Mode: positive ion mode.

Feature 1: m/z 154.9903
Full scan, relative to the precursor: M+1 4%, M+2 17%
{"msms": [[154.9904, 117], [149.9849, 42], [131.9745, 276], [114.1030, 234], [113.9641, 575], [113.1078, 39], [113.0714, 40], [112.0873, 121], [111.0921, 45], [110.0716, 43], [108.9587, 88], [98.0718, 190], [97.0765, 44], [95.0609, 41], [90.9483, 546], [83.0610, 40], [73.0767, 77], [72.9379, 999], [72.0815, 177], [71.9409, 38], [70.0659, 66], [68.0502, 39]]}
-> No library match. No formula scored well. Elutes at 14.2 min. CE 55.

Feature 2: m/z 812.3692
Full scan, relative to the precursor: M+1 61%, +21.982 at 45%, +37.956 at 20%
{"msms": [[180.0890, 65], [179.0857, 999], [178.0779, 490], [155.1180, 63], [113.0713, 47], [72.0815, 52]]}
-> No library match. No formula scored well. By mass alone: 155.1180 C8H15N2O+, 72.0815 C4H10N+. Elutes at 14.2 min. CE 55.

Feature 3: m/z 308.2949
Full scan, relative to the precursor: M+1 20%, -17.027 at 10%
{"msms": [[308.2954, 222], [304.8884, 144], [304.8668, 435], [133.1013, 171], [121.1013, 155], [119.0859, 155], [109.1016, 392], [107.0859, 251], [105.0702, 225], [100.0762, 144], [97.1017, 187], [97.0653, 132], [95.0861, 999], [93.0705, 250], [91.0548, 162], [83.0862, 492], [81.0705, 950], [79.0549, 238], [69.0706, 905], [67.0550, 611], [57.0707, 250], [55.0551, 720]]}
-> A weak lead: FA 20:2 amide, C20H37NO, [M+H]+. Elutes at 14.3 min. CE 55.
Fragment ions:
55.0551 = C4H7+
57.0707 = C4H9+
67.0550 = C5H7+
69.0706 = C5H9+
79.0549 = C6H7+
81.0705 = C6H9+
83.0862 = C6H11+
91.0548 = C7H7+
93.0705 = C7H9+
95.0861 = C7H11+
97.0653 = C6H9O+
97.1017 = C7H13+
100.0762 = C5H10NO+
105.0702 = C8H9+
107.0859 = C8H11+
109.1016 = C8H13+ (loss of C12H25NO)
119.0859 = C9H11+ (loss of C11H27NO)
121.1013 = C9H13+ (loss of C11H25NO)
133.1013 = C10H13+ (loss of C10H25NO)
308.2954 = precursor

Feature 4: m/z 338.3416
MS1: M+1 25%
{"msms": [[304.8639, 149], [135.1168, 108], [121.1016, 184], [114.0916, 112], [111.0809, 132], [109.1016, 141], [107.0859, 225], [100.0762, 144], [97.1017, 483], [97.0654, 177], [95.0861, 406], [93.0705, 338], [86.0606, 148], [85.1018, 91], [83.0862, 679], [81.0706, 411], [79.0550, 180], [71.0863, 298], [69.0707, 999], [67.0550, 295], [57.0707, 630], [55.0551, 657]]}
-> A weak lead: FA 22:1 amide, C22H43NO, [M+H]+. Elutes at 14.3 min. CE 55.
Fragment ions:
55.0551 = C4H7+
57.0707 = C4H9+
67.0550 = C5H7+
69.0707 = C5H9+
71.0863 = C5H11+
79.0550 = C6H7+
81.0706 = C6H9+
83.0862 = C6H11+
85.1018 = C6H13+
86.0606 = C4H8NO+
93.0705 = C7H9+
95.0861 = C7H11+
97.0654 = C6H9O+
97.1017 = C7H13+
100.0762 = C5H10NO+
107.0859 = C8H11+
109.1016 = C8H13+
111.0809 = C7H11O+
114.0916 = C6H12NO+
121.1016 = C9H13+
135.1168 = C10H15+

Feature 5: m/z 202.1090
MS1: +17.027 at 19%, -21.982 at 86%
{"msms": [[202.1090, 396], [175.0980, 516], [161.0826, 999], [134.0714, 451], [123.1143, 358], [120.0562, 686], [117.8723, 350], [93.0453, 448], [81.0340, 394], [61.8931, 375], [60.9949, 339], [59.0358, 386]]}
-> Ion formula probably C10H12N5+. Elutes at 14.3 min. CE 55.
Fragment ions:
93.0453 = C5H5N2+ (loss of C5H7N3)
120.0562 = C6H6N3+ (loss of C4H6N2)
134.0714 = C7H8N3+ (loss of C3H4N2)
161.0826 = C8H9N4+ (loss of C2H3N)
175.0980 = C9H11N4+ (loss of HCN)
202.1090 = precursor

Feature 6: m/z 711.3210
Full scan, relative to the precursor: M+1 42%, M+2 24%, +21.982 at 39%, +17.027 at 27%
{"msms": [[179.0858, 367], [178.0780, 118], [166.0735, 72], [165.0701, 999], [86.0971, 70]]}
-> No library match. No formula scored well. By mass alone: 86.0971 C5H12N+. Elutes at 14.3 min. CE 55.

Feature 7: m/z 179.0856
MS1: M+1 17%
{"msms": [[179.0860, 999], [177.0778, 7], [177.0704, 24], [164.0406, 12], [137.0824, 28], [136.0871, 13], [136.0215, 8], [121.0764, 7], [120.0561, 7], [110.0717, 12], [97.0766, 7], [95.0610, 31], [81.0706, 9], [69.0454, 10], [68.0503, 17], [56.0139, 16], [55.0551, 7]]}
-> The ion is C14H11+. This scan alone may not settle the call. Elutes at 14.3 min. CE 55.

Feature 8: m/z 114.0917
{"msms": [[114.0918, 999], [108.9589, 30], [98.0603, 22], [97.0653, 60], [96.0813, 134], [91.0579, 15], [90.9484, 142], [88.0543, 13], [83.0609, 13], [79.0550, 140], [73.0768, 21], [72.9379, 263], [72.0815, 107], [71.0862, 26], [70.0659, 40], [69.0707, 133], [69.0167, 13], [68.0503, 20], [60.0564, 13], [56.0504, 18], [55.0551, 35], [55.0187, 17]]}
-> The ion is C6H12NO+. The spectrum may be mixed. Elutes at 14.3 min. CE 55.
Fragment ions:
55.0187 = C3H3O+ (loss of C3H9N)
55.0551 = C4H7+ (loss of C2H5NO)
56.0504 = C3H6N+ (loss of C3H6O)
68.0503 = C4H6N+ (loss of C2H6O)
69.0707 = C5H9+ (loss of CH3NO)
70.0659 = C4H8N+ (loss of C2H4O)
71.0862 = C5H11+ (loss of HNCO)
72.0815 = C4H10N+ (loss of C2H2O)
79.0550 = C6H7+ (loss of H2O + NH3)
96.0813 = C6H10N+ (loss of H2O)
97.0653 = C6H9O+ (loss of NH3)
98.0603 = C5H8NO+ (loss of CH4)
114.0918 = precursor

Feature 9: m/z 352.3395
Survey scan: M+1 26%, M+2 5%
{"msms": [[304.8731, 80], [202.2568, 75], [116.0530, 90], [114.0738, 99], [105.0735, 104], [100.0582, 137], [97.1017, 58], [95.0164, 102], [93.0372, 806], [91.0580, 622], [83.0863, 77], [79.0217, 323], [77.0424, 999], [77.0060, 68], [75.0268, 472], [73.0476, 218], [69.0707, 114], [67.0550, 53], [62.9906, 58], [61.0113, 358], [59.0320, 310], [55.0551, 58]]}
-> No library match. No formula scored well. By mass alone: 97.1017 C7H13+, 83.0863 C6H11+. Elutes at 14.3 min. CE 55.

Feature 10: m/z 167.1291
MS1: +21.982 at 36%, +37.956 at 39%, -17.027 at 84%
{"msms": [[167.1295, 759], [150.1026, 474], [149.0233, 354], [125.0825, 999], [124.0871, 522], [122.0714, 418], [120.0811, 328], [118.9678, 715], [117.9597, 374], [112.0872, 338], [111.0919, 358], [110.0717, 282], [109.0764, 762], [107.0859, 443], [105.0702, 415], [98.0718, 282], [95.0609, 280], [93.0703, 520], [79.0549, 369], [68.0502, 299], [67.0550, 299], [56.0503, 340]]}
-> C8H15N4+; most likely C8H14N4 as [M+H]+. No structure assigned. Elutes at 14.3 min. CE 55.
Fragment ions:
56.0503 = C3H6N+ (loss of C5H9N3)
67.0550 = C5H7+ (loss of C3H8N4)
68.0502 = C4H6N+ (loss of C4H9N3)
79.0549 = C6H7+ (loss of C2H8N4)
95.0609 = C5H7N2+ (loss of C3H8N2)
98.0718 = C4H8N3+ (loss of C4H7N)
109.0764 = C6H9N2+ (loss of C2H6N2)
110.0717 = C5H8N3+ (loss of C3H7N)
111.0919 = C6H11N2+ (loss of C2H4N2)
112.0872 = C5H10N3+ (loss of C3H5N)
122.0714 = C6H8N3+ (loss of C2H7N)
124.0871 = C6H10N3+ (loss of C2H5N)
125.0825 = C5H9N4+ (loss of C3H6)
150.1026 = C8H12N3+ (loss of NH3)
167.1295 = precursor

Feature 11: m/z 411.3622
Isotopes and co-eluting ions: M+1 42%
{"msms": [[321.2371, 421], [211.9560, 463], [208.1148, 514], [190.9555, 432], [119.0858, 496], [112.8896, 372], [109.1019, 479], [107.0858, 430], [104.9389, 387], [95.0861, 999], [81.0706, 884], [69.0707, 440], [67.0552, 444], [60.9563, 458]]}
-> Ion formula probably C29H47O+. Elutes at 14.3 min. CE 55.
Fragment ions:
67.0552 = C5H7+
69.0707 = C5H9+
81.0706 = C6H9+
95.0861 = C7H11+
107.0858 = C8H11+
109.1019 = C8H13+
119.0858 = C9H11+

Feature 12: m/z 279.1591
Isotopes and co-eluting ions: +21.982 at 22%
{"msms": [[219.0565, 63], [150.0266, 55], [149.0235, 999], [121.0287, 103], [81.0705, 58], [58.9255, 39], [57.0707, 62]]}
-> C16H23O4+; most likely C16H22O4 as [M+H]+. No structure assigned. Likely class: Benzene and substituted derivatives. Elutes at 14.3 min. CE 55.
Fragment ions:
57.0707 = C4H9+
81.0705 = C6H9+ (loss of C10H14O4)
121.0287 = C7H5O2+ (loss of C9H18O2)
149.0235 = C8H5O3+ (loss of C8H18O)
Candidates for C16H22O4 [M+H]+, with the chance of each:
Dibutyl phthalate, CCCCOC(=O)c1ccccc1C(=O)OCCCC (0.30)
Diisobutyl phthalate, CC(C)COC(=O)c1ccccc1C(=O)OCC(C)C (0.06)
not listed (0.64)

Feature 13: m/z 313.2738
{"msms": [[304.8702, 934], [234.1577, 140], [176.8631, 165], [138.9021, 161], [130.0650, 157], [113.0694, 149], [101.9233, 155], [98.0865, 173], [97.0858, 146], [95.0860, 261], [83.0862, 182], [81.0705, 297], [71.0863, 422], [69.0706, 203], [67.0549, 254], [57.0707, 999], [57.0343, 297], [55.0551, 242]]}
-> The ion is C19H37O3+. Elutes at 14.3 min. CE 55.
Fragment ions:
55.0551 = C4H7+
57.0343 = C3H5O+
57.0707 = C4H9+
67.0549 = C5H7+
69.0706 = C5H9+
71.0863 = C5H11+
81.0705 = C6H9+
83.0862 = C6H11+
95.0860 = C7H11+

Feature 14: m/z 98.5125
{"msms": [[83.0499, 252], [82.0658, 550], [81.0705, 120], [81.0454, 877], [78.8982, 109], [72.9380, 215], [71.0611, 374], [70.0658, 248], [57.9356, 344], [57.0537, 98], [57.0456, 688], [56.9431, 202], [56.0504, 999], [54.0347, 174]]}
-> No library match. No formula scored well. The spectrum may be mixed. Elutes at 14.3 min. CE 55.

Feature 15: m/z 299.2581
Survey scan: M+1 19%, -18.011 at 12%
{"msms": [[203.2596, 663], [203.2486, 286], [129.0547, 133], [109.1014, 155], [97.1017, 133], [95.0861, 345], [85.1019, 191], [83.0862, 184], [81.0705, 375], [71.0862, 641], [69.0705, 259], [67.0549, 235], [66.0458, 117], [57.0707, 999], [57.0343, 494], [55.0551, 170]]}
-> A weak lead: MG 15:0, C18H36O4, [M+H-H2O]+. Elutes at 14.4 min. CE 55.
Fragment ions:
55.0551 = C4H7+
57.0343 = C3H5O+
57.0707 = C4H9+
67.0549 = C5H7+
69.0705 = C5H9+
71.0862 = C5H11+
81.0705 = C6H9+
83.0862 = C6H11+
85.1019 = C6H13+
95.0861 = C7H11+
97.1017 = C7H13+
109.1014 = C8H13+ (loss of C10H22O3)
129.0547 = C6H9O3+ (loss of C12H26)

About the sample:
Source: Bacteroides thetaiotaomicron
Instrument: Thermo Q-Exactive HF
Strain: ATCC 29148
Method: Fmoc-derivatization-LC-HRMS
Time: 24 h
Treatment: 13C-labelled inulin tracer
Material: microbial cells
Project: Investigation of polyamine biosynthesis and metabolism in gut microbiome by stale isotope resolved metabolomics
